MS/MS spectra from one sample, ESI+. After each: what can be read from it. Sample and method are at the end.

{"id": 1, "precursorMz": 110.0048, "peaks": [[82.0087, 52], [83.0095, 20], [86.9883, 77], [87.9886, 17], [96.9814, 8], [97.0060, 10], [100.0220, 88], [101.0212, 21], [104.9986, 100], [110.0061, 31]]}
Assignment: Ion formula probably C5H4NS+. Another ion of the same compound would help confirm this. Much of the strong signal is not assigned to this ion. Observed at 0.2 min.

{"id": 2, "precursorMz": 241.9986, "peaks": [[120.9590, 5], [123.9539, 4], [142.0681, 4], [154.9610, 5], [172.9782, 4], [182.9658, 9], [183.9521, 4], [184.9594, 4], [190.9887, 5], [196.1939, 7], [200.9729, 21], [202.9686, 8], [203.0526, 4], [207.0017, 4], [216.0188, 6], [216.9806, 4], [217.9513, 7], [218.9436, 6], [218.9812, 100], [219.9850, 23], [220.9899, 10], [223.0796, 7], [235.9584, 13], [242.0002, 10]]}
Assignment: Reads as inorganic or metal-containing ion. Observed at 0.2 min.

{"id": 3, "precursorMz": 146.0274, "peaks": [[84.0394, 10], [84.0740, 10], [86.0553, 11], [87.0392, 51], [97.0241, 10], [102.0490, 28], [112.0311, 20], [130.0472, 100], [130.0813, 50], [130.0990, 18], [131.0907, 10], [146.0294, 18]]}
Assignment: Ion formula probably C5H8NO2S+. Another ion of the same compound would help confirm this. Observed at 0.2 min.

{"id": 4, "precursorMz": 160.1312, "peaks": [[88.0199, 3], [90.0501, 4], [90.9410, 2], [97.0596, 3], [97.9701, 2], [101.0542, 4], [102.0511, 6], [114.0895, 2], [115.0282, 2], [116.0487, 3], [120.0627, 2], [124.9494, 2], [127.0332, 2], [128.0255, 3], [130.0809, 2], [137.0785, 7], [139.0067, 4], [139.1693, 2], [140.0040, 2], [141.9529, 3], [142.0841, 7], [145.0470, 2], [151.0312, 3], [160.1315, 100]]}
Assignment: Ion formula probably C8H18NO2+. A better scan would help confirm this. Observed at 0.2 min.

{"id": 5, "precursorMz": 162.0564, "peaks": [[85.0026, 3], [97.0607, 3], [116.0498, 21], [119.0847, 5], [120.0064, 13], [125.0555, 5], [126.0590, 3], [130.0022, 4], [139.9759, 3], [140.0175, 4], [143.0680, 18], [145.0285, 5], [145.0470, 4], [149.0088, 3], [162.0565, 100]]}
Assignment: Ion formula probably C6H12NO2S+. A better scan would help confirm this. Observed at 0.3 min.

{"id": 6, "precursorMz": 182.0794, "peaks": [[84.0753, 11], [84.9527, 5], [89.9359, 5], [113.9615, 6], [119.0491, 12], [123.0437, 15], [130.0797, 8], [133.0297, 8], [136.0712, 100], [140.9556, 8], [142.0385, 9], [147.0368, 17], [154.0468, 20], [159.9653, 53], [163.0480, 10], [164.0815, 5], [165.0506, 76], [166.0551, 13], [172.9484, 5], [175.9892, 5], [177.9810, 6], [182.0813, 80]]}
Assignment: The ion is C9H12NO3+. A better scan would help confirm this. Observed at 0.4 min.

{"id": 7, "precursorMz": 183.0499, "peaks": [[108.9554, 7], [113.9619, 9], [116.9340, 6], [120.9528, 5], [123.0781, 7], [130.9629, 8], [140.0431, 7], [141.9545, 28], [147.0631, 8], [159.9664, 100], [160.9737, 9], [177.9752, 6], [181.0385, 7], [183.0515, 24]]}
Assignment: Ion formula probably C6H7N4O3+. A better scan would help confirm this. Much of the strong signal is not assigned to this ion. Observed at 0.5 min.

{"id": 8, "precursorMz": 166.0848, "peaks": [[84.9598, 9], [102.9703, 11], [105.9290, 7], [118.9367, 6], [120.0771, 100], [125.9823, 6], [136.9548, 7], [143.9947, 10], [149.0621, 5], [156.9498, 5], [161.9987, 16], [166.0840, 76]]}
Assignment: Ion formula probably C9H12NO2+. A better scan would help confirm this. Observed at 0.6 min.

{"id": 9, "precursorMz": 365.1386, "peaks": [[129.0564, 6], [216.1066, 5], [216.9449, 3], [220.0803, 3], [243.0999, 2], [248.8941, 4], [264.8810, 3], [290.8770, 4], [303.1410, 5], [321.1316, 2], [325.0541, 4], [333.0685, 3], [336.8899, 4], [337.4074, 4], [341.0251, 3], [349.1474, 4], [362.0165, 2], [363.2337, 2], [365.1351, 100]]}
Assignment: Ion formula probably C20H22NaO5+. Another ion of the same compound would help confirm this. Observed at 0.7 min.

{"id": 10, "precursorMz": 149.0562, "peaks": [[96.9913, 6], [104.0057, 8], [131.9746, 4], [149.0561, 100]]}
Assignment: Ion formula probably C7H10NaO2+. A better scan would help confirm this. Observed at 0.8 min.

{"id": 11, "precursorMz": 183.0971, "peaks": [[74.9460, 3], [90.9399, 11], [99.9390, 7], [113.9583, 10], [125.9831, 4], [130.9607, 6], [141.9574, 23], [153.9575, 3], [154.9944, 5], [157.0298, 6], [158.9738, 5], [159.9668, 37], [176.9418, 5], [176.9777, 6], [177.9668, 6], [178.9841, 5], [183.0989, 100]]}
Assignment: Reads as inorganic or metal-containing ion. Observed at 1.4 min.

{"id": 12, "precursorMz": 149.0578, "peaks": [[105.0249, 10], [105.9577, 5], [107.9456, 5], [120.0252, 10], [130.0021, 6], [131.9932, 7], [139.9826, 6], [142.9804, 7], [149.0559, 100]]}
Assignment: Ion formula probably C7H10NaO2+. A better scan would help confirm this. Observed at 1.6 min.

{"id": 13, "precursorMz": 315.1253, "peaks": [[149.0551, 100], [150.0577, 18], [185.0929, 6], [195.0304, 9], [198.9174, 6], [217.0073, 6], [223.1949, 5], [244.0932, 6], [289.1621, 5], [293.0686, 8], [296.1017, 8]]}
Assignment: Ion formula probably C18H19O5+. A better scan would help confirm this. Much of the strong signal is not assigned to this ion. Observed at 2.0 min.

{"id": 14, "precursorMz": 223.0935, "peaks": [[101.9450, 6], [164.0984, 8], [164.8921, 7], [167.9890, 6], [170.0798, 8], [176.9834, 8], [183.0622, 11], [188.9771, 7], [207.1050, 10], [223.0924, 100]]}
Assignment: Ion formula probably C10H16NaO4+. Observed at 2.1 min.

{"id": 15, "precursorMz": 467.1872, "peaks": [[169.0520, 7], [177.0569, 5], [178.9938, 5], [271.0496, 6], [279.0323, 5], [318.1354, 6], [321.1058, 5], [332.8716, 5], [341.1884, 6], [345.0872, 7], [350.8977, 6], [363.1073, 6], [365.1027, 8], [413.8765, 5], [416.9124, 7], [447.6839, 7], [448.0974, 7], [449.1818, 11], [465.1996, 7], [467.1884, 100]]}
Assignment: Ion formula probably C21H32NaO10+. Another ion of the same compound would help confirm this. Observed at 2.1 min.

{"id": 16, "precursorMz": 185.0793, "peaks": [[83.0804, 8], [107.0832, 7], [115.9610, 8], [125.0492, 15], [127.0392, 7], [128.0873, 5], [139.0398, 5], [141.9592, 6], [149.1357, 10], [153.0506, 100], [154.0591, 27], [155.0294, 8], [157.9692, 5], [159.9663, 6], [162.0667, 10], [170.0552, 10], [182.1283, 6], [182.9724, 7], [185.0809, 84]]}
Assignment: The ion is C9H13O4+. A better scan would help confirm this. Much of the strong signal is not assigned to this ion. Observed at 2.2 min.

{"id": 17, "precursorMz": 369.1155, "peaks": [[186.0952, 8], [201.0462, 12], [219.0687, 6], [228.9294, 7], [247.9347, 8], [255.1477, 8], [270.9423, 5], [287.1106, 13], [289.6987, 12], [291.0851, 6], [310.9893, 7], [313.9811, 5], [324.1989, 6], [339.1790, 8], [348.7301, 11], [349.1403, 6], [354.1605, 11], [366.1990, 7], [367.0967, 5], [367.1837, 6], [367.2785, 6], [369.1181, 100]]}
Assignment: Ion formula probably C15H22NaO9+. Another ion of the same compound would help confirm this. Observed at 2.2 min.

{"id": 18, "precursorMz": 329.1361, "peaks": [[141.0511, 12, "C2H9N2O5+"], [160.0560, 9], [160.0823, 9], [163.0350, 12, "C4H7N2O5+"], [175.0864, 12, "C10H11N2O+"], [181.0571, 15], [188.0699, 7, "C11H10NO2+"], [189.0929, 7], [191.0570, 10], [203.0858, 8], [207.0772, 13, "C10H11N2O3+"], [209.1008, 8, "C8H17O6+"], [220.0813, 9, "C8H14NO6+"], [221.0763, 9, "C7H13N2O6+"], [235.1112, 22], [249.0876, 8, "C12H13N2O4+ loss of C2H8O3"], [249.1251, 13], [253.0844, 8], [265.1107, 10], [267.1111, 9], [279.0957, 100, "C13H15N2O5+ loss of CH6O2"], [281.1241, 8], [283.1268, 16, "C13H19N2O5+ loss of CH2O2"], [293.9193, 7], [295.0012, 8], [299.1235, 22, "C13H19N2O6+ loss of CH2O"], [306.0613, 8], [329.1336, 91, "C14H21N2O7+ precursor"]]}
Assignment: C14H21N2O7+; most likely C14H20N2O7 as [M+H]+. No structure assigned. A better scan would help confirm this. Observed at 2.2 min.
Ranked candidates for C14H20N2O7 [M+H]+: 0.08 COC1=C(NCC(=O)O)C=C(CO)CC1=NC(C(=O)O)C(C)O (in silico); 0.06 CC=C(NC1=C(OC)C(=NCC(=O)O)CC(O)(CO)C1)C(=O)O; 0.86 not listed

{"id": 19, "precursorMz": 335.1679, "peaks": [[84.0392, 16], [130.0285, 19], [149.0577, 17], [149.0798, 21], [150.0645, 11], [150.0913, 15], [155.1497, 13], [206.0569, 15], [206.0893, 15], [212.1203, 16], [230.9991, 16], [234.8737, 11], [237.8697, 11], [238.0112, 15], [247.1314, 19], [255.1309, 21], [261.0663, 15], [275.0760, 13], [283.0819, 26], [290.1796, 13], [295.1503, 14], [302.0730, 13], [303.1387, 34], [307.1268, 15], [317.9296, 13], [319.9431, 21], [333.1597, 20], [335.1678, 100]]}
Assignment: Ion formula probably C13H28NaO8+. Another ion of the same compound would help confirm this. Much of the strong signal is not assigned to this ion. Observed at 2.2 min.

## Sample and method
Organism or sample type: Homo sapiens
Instrument: maXis
Study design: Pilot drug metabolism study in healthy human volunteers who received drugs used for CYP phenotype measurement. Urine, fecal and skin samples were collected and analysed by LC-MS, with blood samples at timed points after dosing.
Clinical group: healthy
Material: feces
Title: DrugMetabolism
